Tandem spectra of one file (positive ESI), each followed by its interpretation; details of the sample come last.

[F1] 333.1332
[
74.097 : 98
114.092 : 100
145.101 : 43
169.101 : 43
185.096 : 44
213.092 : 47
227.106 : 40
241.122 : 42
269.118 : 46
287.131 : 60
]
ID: Ion C18H21O6+, likely [M+H]+ of C18H20O6; structure open. Estimated probability 0.91. Elutes at 180 s.
Fragment ions: 269.118: C17H17O3+ (loss of CH2O2 + H2O); 241.122: C16H17O2+ (loss of C2H4O4); 213.092: C14H13O2+; 185.096: C13H13O+; 169.101: C13H13+; 145.101: C11H13+

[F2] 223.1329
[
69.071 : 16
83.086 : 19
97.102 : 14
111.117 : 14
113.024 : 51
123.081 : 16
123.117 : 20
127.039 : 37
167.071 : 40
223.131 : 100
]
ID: Precursor loses C4H8 to 167.071. Tentative formulas, best first: C13H19O3+ (76% of fragment height). Under C13H19O3+: main product ions: 167.071 C9H11O3+, 127.039 C6H7O3+, 123.117 C9H15+, 123.081 C8H11O+, 113.024 C5H5O3+, 111.117 C8H15+, 97.102 C7H13+, 83.086 C6H11+, 69.071 C5H9+. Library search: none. Elutes at 496 s.

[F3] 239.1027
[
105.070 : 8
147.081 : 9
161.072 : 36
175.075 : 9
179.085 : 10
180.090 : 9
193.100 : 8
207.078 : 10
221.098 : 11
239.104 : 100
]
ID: Ion C11H15N2O4+, likely [M+H]+ of C11H14N2O4; structure open. Estimated probability 0.90. Elutes at 209 s.
Candidates for C11H14N2O4 [M+H]+, with the chance of each: 3-[5-(3-methoxy-3-oxopropyl)pyrazin-2-yl]propanoic acid, COC(=O)CCc1cnc(CCC(=O)O)cn1, p=0.27; none of these, p=0.73
Fragment ions: 239.104: C11H15N2O4+ precursor; 180.090: C9H12N2O2+•; 161.072: C9H9N2O+ (loss of C2H6O3); 147.081: C10H11O+ (loss of CH4N2O3); 105.070: C8H9+

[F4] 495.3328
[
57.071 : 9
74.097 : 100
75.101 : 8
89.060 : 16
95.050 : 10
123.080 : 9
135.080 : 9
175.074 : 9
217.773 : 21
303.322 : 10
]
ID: By mass alone: 135.080 C9H11O+, 123.080 C8H11O+, 95.050 C6H7O+, 89.060 C4H9O2+, 74.097 C4H12N+. Often a marker: 89.060 (polyethylene glycol unit); isomers are possible. No confident formula. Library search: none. Elutes at 286 s.

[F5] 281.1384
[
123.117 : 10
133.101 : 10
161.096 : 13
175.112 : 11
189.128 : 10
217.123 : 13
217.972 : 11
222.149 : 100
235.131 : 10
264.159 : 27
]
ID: Ion C15H21O5+, likely [M+H]+ of C15H20O5; structure open. Some main peaks are unassigned, so the spectrum may be mixed. Elutes at 280 s.

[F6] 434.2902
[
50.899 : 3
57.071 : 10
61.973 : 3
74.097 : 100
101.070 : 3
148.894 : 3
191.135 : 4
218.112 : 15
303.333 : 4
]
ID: By mass alone: 74.097 C4H12N+. Tentative formulas, best first: C25H40NO5+ (36% of fragment height). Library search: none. Elutes at 492 s.

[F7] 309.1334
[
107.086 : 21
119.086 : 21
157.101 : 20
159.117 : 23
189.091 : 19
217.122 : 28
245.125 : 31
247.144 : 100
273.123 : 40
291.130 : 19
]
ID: Ion C16H21O6+, likely [M+H]+ of C16H20O6; structure open. Estimated probability 0.83. Elutes at 335 s.
Fragment ions: 217.122: C14H17O2+ (loss of C2H4O4); 189.091: C12H13O2+; 159.117: C12H15+; 157.101: C12H13+; 119.086: C9H11+; 107.086: C8H11+

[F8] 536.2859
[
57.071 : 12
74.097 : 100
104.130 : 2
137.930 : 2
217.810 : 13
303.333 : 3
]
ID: By mass alone: 74.097 C4H12N+, 57.071 C4H9+. Tentative formulas, best first: C28H42NO9+ (61% of fragment height). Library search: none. Elutes at 412 s.

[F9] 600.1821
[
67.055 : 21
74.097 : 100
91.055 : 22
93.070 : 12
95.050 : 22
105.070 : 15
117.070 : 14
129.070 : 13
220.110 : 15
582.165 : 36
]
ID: By mass alone: 129.070 C10H9+, 117.070 C9H9+, 105.070 C8H9+, 95.050 C6H7O+, 93.070 C7H9+, 91.055 C7H7+, 74.097 C4H12N+, 67.055 C5H7+. Often a marker: 91.055 (benzyl or tropylium); isomers are possible. No confident formula. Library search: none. Elutes at 354 s.

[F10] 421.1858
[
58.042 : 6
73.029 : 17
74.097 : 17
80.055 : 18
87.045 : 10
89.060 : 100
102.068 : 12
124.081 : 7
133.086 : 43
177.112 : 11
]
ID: Best ion formula, uncertain: C22H29O8+. Estimated probability 0.83. Elutes at 273 s.
Candidates for C22H28O8 [M+H]+, with the chance of each: C=C(C)C(=O)OC1CC(C)C2(OC)CCC(C)(C=C3OC(=O)C(COC(C)=O)=C31)O2, p=0.07; CC=C(C)C(=O)OC1CC(C)C2(O)CCC(C)(C=C3OC(=O)C(COC(C)=O)=C31)O2, p=0.04; none of these, p=0.89
Fragment ions: 177.112: C8H17O4+; 133.086: C6H13O3+; 89.060: C4H9O2+; 87.045: C4H7O2+; 73.029: C3H5O2+

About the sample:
Source given for the study: environmental samples
Mass spectrometer: Q Exactive HF
Preparation in this study: Seawater DOM solid-phase extracted on PPL cartridges; LC-MS/MS in positive mode on a Q Exactive HF.
Extract: PPL solid-phase extraction
Material: seawater dissolved organic matter
Setting: incubation experiment E3
Method: LC-MS/MS positive mode, Q Exactive HF
Title: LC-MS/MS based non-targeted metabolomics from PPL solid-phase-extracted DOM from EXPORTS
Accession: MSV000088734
